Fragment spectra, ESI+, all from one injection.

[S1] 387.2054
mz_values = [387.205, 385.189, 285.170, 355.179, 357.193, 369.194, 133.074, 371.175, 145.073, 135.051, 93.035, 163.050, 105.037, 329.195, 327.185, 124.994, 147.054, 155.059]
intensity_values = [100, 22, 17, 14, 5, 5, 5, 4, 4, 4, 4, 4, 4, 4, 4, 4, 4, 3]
Precursor loses H2O to 369.194, CH2O to 357.193, CH4O to 355.179. Formula: undetermined. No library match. Retention time: 4.0 min.

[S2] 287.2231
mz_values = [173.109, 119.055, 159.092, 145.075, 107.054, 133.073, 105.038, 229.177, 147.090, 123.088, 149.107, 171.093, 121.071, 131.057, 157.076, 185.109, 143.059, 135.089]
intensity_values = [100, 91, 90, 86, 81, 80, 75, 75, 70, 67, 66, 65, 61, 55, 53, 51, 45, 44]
Fragments with one fitting formula: 157.076 C10H9N2+. Formula: undetermined. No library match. Retention time: 4.0 min.

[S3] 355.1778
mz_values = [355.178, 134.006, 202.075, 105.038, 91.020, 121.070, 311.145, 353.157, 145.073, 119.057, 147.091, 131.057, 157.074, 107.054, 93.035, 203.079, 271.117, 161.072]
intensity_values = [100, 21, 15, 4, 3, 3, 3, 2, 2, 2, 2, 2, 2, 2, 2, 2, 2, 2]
Formula: undetermined. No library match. Retention time: 4.1 min.

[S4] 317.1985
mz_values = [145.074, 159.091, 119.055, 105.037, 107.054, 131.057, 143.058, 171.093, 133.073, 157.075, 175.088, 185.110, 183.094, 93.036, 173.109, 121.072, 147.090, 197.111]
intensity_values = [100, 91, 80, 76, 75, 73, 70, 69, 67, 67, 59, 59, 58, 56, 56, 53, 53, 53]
Fragments with one fitting formula: 157.075 C10H9N2+. Formula: undetermined. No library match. Retention time: 4.1 min.

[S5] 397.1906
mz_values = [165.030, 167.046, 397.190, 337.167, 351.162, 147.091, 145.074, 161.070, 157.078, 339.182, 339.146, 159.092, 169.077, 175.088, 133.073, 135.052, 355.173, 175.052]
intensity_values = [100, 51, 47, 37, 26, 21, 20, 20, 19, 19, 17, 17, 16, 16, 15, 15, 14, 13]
Formula: undetermined. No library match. Retention time: 4.2 min.

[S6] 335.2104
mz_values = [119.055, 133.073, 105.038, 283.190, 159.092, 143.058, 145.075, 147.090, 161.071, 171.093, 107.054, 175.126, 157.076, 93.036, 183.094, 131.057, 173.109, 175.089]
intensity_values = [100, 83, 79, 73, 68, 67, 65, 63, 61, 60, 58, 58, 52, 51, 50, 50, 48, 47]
Fragments with one fitting formula: 157.076 C10H9N2+. Formula: undetermined. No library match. Retention time: 4.3 min.

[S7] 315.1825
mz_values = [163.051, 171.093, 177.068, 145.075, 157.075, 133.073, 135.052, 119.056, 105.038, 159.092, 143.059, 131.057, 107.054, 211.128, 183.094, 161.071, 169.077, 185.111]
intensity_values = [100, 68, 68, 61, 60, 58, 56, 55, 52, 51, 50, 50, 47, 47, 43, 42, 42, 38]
Formula: undetermined. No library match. Retention time: 4.3 min.

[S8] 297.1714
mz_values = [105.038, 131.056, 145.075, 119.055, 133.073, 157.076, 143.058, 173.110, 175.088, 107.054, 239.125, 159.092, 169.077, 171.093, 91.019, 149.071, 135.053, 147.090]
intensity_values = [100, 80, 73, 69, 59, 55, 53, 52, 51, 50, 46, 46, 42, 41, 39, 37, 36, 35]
Fragments with one fitting formula: 157.076 C10H9N2+, 149.071 C8H9N2O+. Formula: undetermined. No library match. Retention time: 4.3 min.

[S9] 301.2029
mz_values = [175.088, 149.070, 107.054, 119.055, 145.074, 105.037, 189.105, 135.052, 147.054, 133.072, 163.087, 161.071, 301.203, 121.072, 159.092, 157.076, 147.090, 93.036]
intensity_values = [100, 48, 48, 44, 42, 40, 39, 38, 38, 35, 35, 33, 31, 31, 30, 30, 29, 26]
Fragments with one fitting formula: 157.076 C10H9N2+. Formula: undetermined. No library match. Retention time: 4.4 min.

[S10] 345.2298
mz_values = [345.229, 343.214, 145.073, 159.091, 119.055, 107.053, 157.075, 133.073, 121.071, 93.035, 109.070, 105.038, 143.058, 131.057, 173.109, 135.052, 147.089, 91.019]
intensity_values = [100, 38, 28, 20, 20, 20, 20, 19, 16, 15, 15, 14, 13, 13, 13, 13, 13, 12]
Formula: undetermined. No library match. Retention time: 4.5 min.

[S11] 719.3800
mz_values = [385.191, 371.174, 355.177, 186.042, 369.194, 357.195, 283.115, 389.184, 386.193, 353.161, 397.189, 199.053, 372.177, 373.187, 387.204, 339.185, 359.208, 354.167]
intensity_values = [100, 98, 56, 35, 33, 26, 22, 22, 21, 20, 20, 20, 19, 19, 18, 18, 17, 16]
Candidate ion formulas, none certain: C34H59N2O12S+ 0.22. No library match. Retention time: 4.5 min.

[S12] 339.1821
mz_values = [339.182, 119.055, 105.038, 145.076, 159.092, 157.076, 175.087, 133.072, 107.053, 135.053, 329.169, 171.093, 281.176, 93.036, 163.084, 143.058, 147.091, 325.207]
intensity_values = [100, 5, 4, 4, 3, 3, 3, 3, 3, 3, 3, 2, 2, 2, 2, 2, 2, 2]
The ion is C18H27O6+. Possibly formed in the source. Retention time: 4.5 min.

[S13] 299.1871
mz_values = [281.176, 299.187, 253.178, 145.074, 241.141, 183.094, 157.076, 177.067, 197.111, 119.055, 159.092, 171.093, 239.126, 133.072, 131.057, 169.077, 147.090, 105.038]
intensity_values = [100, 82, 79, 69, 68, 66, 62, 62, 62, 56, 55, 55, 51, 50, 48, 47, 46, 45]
Precursor loses H2O to 281.176. Fragments with one fitting formula: 157.076 C10H9N2+. Formula: undetermined. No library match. Retention time: 4.6 min.

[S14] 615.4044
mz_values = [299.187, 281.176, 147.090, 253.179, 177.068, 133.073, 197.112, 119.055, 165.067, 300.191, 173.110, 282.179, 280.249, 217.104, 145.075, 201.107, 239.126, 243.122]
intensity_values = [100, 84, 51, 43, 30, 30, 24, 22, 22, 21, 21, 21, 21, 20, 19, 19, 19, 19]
Formula: undetermined. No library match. Retention time: 4.6 min.

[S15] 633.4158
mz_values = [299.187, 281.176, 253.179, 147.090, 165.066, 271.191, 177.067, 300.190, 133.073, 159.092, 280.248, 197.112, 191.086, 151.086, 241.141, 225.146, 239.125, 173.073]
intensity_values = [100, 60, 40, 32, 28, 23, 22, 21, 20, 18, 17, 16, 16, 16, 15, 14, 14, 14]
The ion is C40H57O6+. This ion alone may not settle the call. Some main peaks are unassigned, so the spectrum may be mixed. Retention time: 4.7 min.

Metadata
Organism: Sarcophyton glaucum
Mass spectrometer: maXis
Strain: S. glaucum clade D
Extract: dichloromethane-methanol (1:1)
Latitude and longitude as deposited: 7.83 N, 134.52 E
Method: C18 reverse phase, ESI positive, maXis
Material: soft coral crude extract
Dataset: Sarcophyton coral samples from Palau
MassIVE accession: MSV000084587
